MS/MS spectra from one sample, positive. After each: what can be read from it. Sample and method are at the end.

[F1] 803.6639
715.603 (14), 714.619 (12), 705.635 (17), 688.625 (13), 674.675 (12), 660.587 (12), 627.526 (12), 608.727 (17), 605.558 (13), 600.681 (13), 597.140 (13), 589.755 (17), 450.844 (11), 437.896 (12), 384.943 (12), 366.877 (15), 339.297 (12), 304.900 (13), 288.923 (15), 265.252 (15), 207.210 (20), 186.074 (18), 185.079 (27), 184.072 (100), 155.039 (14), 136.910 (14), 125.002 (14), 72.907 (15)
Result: Peaks explained: 688.625 C44H82NO4+, 265.252 C18H33O+, 207.210 C15H27+. A weak lead: SM 40:0;O4, C45H93N2O8P, [M+H-H2O]+. It comes off at 13.4 min.

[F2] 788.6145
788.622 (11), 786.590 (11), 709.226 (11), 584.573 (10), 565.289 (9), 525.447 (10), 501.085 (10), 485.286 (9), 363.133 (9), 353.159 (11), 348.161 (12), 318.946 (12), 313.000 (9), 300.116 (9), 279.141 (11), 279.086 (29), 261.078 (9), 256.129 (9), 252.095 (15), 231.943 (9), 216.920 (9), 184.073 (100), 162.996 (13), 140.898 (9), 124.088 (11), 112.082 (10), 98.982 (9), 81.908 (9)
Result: Likely formula C44H86NO8P ([M+H]+, ion C44H87NO8P+). It comes off at 12.7 min.

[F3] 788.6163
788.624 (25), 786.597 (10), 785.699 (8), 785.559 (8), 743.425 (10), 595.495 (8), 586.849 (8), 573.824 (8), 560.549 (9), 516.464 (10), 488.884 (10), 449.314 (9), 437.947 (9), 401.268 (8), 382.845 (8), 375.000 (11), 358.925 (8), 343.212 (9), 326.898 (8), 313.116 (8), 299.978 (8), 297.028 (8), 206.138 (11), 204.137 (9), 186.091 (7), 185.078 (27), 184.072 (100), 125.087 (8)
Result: Assigned ions: 516.464 C30H62NO5+, 206.138 C9H20NO4+, 204.137 C13H18NO+, 186.091 C12H12NO+. Likely formula C44H86NO8P ([M+H]+, ion C44H87NO8P+). Class: Glycerophospholipids. It comes off at 11.8 min.

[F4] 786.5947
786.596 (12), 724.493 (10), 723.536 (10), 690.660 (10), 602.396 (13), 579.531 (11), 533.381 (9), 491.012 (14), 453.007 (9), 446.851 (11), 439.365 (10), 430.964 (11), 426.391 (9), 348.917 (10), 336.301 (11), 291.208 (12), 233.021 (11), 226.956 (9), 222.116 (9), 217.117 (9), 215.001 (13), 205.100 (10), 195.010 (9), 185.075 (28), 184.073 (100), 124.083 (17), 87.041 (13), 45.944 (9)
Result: Peaks explained: 579.531 C37H71O4+, 426.391 C26H52NO3+, 291.208 C15H32O3P+, 233.021 C8H10O6P+, 205.100 C16H13+. Best ion formula, uncertain: C44H85NO8P+. It comes off at 11.6 min.

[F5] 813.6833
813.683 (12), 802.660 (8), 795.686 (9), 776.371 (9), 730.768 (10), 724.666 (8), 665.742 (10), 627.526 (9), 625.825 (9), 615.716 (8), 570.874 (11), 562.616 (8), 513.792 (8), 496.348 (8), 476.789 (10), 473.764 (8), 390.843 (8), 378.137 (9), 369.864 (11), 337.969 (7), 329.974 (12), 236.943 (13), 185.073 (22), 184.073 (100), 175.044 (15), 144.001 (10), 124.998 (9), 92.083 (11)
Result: Likely formula C47H93N2O6P ([M+H]+, ion C47H94N2O6P+). Class: Sphingolipids. It comes off at 13.4 min.

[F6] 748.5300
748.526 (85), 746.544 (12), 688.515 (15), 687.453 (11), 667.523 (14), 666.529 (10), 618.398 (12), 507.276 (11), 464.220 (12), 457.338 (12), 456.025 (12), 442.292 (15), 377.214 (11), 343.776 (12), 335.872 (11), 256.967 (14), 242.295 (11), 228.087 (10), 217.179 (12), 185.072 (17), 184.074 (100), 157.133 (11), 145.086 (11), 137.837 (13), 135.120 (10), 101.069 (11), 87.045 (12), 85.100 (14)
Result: Assigned ions: 464.220 C24H35NO6P+, 442.292 C20H45NO7P+, 217.179 C12H25O3+, 87.045 C4H7O2+. Best ion formula, uncertain: C43H75NO7P+. It comes off at 11.0 min.

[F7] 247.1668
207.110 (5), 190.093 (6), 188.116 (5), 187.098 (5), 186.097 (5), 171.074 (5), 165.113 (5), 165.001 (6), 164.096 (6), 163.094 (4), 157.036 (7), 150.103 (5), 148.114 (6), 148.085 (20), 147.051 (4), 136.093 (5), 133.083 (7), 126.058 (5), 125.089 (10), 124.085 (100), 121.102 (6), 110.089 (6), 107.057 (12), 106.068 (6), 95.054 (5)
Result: Best ion formula, uncertain: C12H19N6+. This spectrum alone may not be enough to confirm it. Much of the strong signal is not assigned to this ion. It comes off at 13.2 min.

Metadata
Organism or sample type: Homo sapiens
Acquired on: maXis
Run details: time: day -230; method: maXis; clinical group: non-cystic fibrosis; material: sputum
Data set: Rapid Response non-CF1
Keywords: sputum
Repository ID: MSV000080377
